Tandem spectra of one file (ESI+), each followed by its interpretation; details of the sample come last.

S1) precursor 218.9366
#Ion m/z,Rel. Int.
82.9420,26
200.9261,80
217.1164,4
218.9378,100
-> Likely inorganic or metal-containing ion. It comes off at 538 s.

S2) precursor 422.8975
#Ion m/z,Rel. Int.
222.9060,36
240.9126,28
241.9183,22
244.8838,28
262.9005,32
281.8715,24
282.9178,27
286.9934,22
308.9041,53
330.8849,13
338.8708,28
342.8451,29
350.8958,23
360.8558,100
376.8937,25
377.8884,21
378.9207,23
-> Losses from the precursor: CH2O2 to 376.8937. Ranked ion formulas (unconfirmed): C11H8BrN2O7S2+ (score 0.10, explains 95%). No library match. It comes off at 553 s.

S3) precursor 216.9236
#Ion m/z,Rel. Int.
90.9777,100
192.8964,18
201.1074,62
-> Probably not a sample metabolite as such: salt cluster ion, C2H2O4ClNa4+. A better scan would help confirm this. It comes off at 558 s.

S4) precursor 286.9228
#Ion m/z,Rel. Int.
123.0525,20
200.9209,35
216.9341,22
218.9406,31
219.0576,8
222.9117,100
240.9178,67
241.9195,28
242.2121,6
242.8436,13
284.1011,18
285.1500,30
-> Likely inorganic or metal-containing ion. A better scan would help confirm this. It comes off at 560 s.

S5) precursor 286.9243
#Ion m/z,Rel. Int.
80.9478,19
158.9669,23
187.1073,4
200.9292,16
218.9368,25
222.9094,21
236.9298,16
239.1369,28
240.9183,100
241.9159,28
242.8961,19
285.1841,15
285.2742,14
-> Likely inorganic or metal-containing ion. A better scan would help confirm this. It comes off at 561 s.

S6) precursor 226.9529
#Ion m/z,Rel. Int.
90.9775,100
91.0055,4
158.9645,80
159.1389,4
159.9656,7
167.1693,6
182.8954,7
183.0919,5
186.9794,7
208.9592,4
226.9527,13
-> Likely inorganic or metal-containing ion. It comes off at 562 s.

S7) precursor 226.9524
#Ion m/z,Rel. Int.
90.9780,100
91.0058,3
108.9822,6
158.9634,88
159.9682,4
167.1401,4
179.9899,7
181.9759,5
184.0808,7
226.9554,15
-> Probably not a sample metabolite as such: salt cluster ion, C3HO4F3Na3+. It comes off at 564 s.

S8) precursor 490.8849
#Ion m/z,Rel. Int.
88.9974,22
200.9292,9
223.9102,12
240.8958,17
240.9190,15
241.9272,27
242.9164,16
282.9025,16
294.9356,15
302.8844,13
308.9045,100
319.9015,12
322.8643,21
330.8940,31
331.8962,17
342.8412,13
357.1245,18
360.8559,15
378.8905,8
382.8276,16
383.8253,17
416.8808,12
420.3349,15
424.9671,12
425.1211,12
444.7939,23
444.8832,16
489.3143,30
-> Losses from the precursor: CH2O2 to 444.8832, C2H2O3 to 416.8808. No formula scored well. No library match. It comes off at 572 s.

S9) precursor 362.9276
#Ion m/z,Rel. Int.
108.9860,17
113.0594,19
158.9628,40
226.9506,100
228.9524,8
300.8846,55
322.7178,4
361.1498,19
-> Likely inorganic or metal-containing ion. It comes off at 574 s.

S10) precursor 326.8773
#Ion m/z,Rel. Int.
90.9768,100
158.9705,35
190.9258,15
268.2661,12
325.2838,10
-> Probably not a sample metabolite as such: salt cluster ion, C2H6O6Cl2Na4K+. A better scan would help confirm this. It comes off at 574 s.

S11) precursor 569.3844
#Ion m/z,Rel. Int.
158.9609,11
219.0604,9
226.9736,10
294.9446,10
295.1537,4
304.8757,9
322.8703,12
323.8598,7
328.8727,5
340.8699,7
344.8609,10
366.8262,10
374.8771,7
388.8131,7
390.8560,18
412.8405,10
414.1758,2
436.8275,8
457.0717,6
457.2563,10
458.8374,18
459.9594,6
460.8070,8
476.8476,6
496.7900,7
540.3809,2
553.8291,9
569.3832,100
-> Ion formula C33H54NaO6+; adduct and structure open. This ion alone may not settle the call. It comes off at 582 s.

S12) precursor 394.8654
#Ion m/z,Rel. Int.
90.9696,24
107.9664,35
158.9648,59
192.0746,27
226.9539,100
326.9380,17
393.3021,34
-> Probably not a sample metabolite as such: salt cluster ion, C3H7O8Cl2Na5K+. A better scan would help confirm this. It comes off at 593 s.

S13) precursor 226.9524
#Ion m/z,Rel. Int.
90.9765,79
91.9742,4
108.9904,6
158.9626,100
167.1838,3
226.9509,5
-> Likely inorganic or metal-containing ion. It comes off at 596 s.

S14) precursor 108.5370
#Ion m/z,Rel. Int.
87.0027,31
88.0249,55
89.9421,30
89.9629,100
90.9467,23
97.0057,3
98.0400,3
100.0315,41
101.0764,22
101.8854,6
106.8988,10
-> Likely inorganic or metal-containing ion. A better scan would help confirm this. It comes off at 600 s.

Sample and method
Species: Homo sapiens
MS platform: maXis
Study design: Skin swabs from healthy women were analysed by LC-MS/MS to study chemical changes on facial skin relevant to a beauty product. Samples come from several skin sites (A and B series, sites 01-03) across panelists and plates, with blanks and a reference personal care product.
Material: facial skin swab
Clinical group: healthy
Extract: ethanol-water 1:1
Method: C18 reverse phase, ESI positive, maXis
Project: Shiseido skin samples
